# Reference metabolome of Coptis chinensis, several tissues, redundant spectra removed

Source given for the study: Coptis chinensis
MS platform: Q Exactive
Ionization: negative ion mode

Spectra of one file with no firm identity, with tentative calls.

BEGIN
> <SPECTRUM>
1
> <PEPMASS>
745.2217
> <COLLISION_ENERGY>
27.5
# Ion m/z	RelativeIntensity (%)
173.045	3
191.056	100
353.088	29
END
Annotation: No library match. Candidate ion formulas, none certain: C32H41O20- 0.62. If right, neutral C32H42O20, [M-H]-. If C32H41O20-: fragment formulas: 353.088 C16H17O9-, 191.056 C7H11O6-.

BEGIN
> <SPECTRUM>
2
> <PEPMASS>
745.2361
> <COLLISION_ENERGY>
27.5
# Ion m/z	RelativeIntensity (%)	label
59.014	10	C2H3O2-
71.014	6	C3H3O2-
89.024	6	C3H5O3-
96.960	7
101.024	6	C4H5O3-
113.024	3
133.030	9	C8H5O2-
134.038	6
135.045	60	C8H7O2-
150.032	15	C8H6O3-•
161.024	81	C9H5O3-
161.061	7	C10H9O2-
164.048	10
165.056	29	C9H9O3-
176.011	6
179.035	55	C9H7O4-
190.027	8
191.035	17	C10H7O4-
193.051	8	C10H9O4-
195.066	12	C10H11O4-
205.051	46	C11H9O4-
223.062	3
441.139	24	C20H25O11-
535.199	3
539.175	3
583.220	17	C31H35O11-
647.200	100	C31H35O15- (loss of C5H6O2)
745.235	34	precursor
END
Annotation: Tentative composition C36H41O17-.

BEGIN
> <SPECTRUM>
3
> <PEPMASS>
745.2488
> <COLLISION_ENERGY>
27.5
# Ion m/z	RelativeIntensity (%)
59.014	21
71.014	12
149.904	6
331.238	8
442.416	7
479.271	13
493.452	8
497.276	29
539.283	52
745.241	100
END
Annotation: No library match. Formula: undetermined. Low-mass fragments fit 71.014 C3H3O2-, 59.014 C2H3O2-.

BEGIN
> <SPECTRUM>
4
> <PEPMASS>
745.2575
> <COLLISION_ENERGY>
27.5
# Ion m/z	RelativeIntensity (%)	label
59.014	12	C2H3O2-
71.014	9	C3H3O2-
85.030	7	C4H5O2-
87.009	2
89.024	6	C3H5O3-
93.035	17	C6H5O-
101.024	6	C4H5O3-
111.045	4	C6H7O2-
113.024	4
134.037	12	C8H6O2-•
149.061	5	C9H9O2-
155.035	5	C7H7O4-
173.046	55	C7H9O5-
178.027	9
191.056	100	C7H11O6-
193.051	37	C10H9O4-
247.098	11	C14H15O4-
291.088	7	C15H15O6-
571.205	6	C26H35O14-
745.257	93	precursor
END
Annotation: C33H45O19-; most likely C33H46O19 as [M-H]-. No structure assigned.

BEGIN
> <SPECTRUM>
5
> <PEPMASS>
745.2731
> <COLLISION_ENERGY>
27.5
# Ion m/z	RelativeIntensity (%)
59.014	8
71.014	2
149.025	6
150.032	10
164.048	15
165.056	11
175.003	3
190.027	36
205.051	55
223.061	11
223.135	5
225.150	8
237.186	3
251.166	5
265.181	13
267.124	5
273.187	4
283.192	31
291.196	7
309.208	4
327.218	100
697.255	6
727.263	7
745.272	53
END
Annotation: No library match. Candidate ion formulas, none certain: C37H45O16- 0.63; C38H41N4O12- 0.10. If right, neutral C37H46O16, [M-H]-. If C37H45O16-: peaks explained: 727.263 C37H43O15-, 327.218 C18H31O5-, 309.208 C18H29O4-, 291.196 C18H27O3-, 283.192 C16H27O4-, 273.187 C18H25O2-, 267.124 C14H19O5-, 265.181 C16H25O3-, 251.166 C15H23O3-, 225.150 C13H21O3-, 223.135 C13H19O3-, 223.061 C11H11O5-, 205.051 C11H9O4-, 165.056 C9H9O3-, 149.025 C8H5O3-, 59.014 C2H3O2-.

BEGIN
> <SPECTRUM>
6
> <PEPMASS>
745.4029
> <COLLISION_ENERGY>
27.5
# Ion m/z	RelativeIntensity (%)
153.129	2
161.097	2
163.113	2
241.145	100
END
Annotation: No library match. Candidate ion formulas, none certain: C37H61O15- 0.48.

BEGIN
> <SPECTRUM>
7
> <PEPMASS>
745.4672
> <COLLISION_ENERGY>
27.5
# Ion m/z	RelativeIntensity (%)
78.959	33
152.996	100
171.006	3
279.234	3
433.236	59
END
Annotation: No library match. Candidate ion formulas, none certain: C39H70O11P- 0.50. If right, neutral C39H71O11P, [M-H]-. If C39H70O11P-: fragment formulas: 433.236 C21H38O7P-, 152.996 C3H6O5P-, 78.959 O3P-.

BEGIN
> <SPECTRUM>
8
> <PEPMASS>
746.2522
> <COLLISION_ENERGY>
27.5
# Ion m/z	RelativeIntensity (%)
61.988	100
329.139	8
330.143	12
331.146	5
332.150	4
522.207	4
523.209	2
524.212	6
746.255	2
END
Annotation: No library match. Candidate ion formulas, none certain: C43H41NO9P- 0.10.

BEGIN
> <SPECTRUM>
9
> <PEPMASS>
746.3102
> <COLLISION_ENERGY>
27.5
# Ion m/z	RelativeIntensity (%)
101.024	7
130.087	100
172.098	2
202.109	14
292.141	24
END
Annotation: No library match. Candidate ion formulas, none certain: C30H52NO20- 0.54; C41H49NO10P- 0.19. If C30H52NO20-: fragment formulas: 292.141 C12H22NO7-, 202.109 C9H16NO4-, 130.087 C6H12NO2-, 101.024 C4H5O3-.

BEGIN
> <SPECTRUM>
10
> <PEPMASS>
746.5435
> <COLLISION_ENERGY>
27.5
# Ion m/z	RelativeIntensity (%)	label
59.014	36	C2H3O2-
61.988	1
67.982	1
71.014	18	C3H3O2-
72.045	2	C3H6NO-
85.029	5	C4H5O2-
89.024	22	C3H5O3-
101.024	12	C4H5O3-
113.024	8	C5H5O3-
119.035	8	C4H7O4-
161.047	1
179.056	2	C6H11O6-
225.223	17	C15H29O-
253.216	2
255.233	2	C16H31O2-
271.228	5	C16H31O3-
296.261	1
326.271	16	C19H36NO3-
566.480	2	C34H64NO5-
746.544	100	precursor
END
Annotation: C40H76NO11-; most likely C40H77NO11 as [M-H]-. No structure assigned.

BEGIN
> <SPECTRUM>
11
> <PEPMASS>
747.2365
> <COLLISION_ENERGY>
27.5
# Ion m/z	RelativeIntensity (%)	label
57.035	10	C3H5O-
59.014	7	C2H3O2-
72.993	2
85.029	100	C4H5O2-
111.009	6	C5H3O3-
111.045	12	C6H7O2-
127.040	33	C6H7O3-
129.020	9	C5H5O4-
134.037	5
135.045	5	C8H7O2-
147.030	10	C5H7O5-
155.035	46	C7H7O4-
179.035	9	C9H7O4-
191.020	38	C6H7O7-
193.051	13	C10H9O4-
199.025	42	C8H7O6-
217.035	75	C8H9O7-
367.103	2
379.068	15	C17H15O10-
747.237	62	precursor
END
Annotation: Tentative composition C32H43O20-.

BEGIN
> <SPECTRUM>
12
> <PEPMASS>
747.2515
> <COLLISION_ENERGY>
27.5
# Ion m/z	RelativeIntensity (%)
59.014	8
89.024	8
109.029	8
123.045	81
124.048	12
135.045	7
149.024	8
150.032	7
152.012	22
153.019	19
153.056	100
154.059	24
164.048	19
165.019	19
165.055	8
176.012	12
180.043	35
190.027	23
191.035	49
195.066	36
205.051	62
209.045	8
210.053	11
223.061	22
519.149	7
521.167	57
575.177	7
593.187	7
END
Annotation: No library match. Formula: undetermined. Low-mass fragments fit 153.056 C8H9O3-, 123.045 C7H7O2-, 89.024 C3H5O3-, 59.014 C2H3O2-.

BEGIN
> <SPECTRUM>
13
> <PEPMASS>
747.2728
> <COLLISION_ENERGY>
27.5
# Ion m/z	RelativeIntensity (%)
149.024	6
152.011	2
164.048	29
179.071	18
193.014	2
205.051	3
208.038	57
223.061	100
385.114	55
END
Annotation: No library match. Candidate ion formulas, none certain: C33H47O19- 0.75; C44H44O9P- 0.14. If right, neutral C33H48O19, [M-H]-. If C33H47O19-: main product ions: 385.114 C17H21O10-, 223.061 C11H11O5-, 179.071 C10H11O3-, 149.024 C8H5O3-.

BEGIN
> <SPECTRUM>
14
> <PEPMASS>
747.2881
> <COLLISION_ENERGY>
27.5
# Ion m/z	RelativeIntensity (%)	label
59.014	100	C2H3O2-
63.901	2
71.014	47	C3H3O2-
85.029	13	C4H5O2-
89.024	81	C3H5O3-
95.014	3
101.024	33	C4H5O3-
113.024	26	C5H5O3-
119.035	29	C4H7O4-
134.037	4
143.035	6	C6H7O4-
145.029	4
149.024	6	C8H5O3-
150.032	60	C8H6O3-•
151.040	3
161.046	11	C6H9O5-
164.048	4
165.056	94	C9H9O3-
179.056	31	C6H11O6-
180.043	6
195.067	23	C10H11O4-
325.108	3
341.104	37	C19H17O6-
356.127	15	C20H20O6-•
371.150	31	C21H23O6-
585.227	12
699.265	5	C36H43O14- (loss of CH4O2)
747.287	77	precursor
END
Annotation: Tentative composition C37H47O16-.

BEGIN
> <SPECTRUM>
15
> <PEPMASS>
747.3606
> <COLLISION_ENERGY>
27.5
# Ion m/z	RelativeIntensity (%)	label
59.014	33	C2H3O2-
71.014	20	C3H3O2-
83.014	2	C4H3O2-
85.030	4	C4H5O2-
89.024	19	C3H5O3-
101.024	16	C4H5O3-
113.025	10	C5H5O3-
115.040	2	C5H7O3-
119.035	6	C4H7O4-
194.817	1
241.124	6	C16H17O2-
242.132	2
254.132	5	C17H18O2-•
268.147	6	C18H20O2-•
272.142	5	C17H20O3-•
293.157	1
308.177	1
337.217	2	C23H29O2-
340.206	2
349.216	2
407.259	6	C27H35O3-
425.270	5	C27H37O4-
587.323	5	C33H47O9-
605.332	13	C33H49O10-
627.573	1
631.314	2	C34H47O11-
649.325	1	C34H49O12- (loss of C5H6O2)
747.362	100	precursor
END
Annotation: Tentative composition C39H55O14-.

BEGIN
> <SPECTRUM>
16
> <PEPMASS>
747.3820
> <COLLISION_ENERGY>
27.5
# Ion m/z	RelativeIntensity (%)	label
59.014	30	C2H3O2-
71.014	30	C3H3O2-
73.029	5	C3H5O2-
85.029	5	C4H5O2-
89.024	45	C3H5O3-
96.960	3
101.024	32	C4H5O3-
113.024	18	C5H5O3-
119.035	20	C4H7O4-
125.024	4
131.035	5	C5H7O4-
143.035	2
161.045	11	C6H9O5-
179.056	13	C6H11O6-
221.067	9	C8H13O7-
687.360	100	C34H55O14- (loss of C2H4O2)
END
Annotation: Tentative composition C36H59O16-.

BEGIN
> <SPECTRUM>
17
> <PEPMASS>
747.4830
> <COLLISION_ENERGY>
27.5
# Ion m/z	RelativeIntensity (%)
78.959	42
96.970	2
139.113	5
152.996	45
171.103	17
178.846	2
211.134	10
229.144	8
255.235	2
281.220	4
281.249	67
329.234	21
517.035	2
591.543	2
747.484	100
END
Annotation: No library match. Candidate ion formulas, none certain: C39H72O11P- 0.75. If right, neutral C39H73O11P, [M-H]-. If C39H72O11P-: fragments: 329.234 C18H33O5-, 281.249 C18H33O2-, 229.144 C12H21O4-, 211.134 C12H19O3-, 171.103 C9H15O3-, 152.996 C3H6O5P-, 139.113 C9H15O-, 78.959 O3P-.

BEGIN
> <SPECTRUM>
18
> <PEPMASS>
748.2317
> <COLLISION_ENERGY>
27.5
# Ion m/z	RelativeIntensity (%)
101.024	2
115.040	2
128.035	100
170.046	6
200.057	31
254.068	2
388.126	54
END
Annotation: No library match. Candidate ion formulas, none certain: C31H42NO20- 0.73. If C31H42NO20-: assigned ions: 388.126 C16H22NO10-, 200.057 C8H10NO5-, 170.046 C7H8NO4-, 128.035 C5H6NO3-.

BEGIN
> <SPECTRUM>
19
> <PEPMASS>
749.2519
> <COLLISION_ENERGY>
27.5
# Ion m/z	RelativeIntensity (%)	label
123.045	51	C7H7O2-
137.061	5	C8H9O2-
166.027	3
181.051	100	C9H9O4-
225.041	49	C10H9O6-
END
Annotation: Tentative composition C32H45O20-.
Possible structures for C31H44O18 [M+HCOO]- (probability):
  46% CC1CCC2C(C(=O)OC3C4C=COC(OC5OC(CO)C(O)C(O)C5O)C4C4(CO)OC34)=COC(OC3OC(CO)C(O)C(O)C3O)C12
  54% not listed
